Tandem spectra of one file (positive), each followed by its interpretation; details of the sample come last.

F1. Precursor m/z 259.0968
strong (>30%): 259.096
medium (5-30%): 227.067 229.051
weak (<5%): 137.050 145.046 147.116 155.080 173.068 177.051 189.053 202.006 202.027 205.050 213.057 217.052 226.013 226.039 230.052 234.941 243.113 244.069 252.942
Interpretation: The ion is C15H15O4+. RT 7.9 min.

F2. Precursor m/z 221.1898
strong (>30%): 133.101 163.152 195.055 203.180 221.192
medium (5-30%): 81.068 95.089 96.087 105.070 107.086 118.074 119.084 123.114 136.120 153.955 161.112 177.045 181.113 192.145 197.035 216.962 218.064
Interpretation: The ion is C15H25O+. Much of the strong signal is not assigned to this ion. RT 7.9 min.

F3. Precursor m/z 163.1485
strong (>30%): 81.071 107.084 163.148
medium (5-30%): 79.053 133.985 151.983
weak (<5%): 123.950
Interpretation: Tentative composition C12H19+. RT 7.9 min.

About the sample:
Sample origin: Citrus sinensis
Instrument: maXis 4G
Preparation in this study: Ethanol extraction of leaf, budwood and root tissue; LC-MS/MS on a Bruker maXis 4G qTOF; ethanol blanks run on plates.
Sample metadata: disease rating: 5; setting: orchard grove; material: Budwood; genotype: rootstock Swingle; extract: ethanol; strain: Valencia scion
Title: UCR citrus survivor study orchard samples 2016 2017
Keywords: citrus, HLB, greening, leaf, orange, orchard
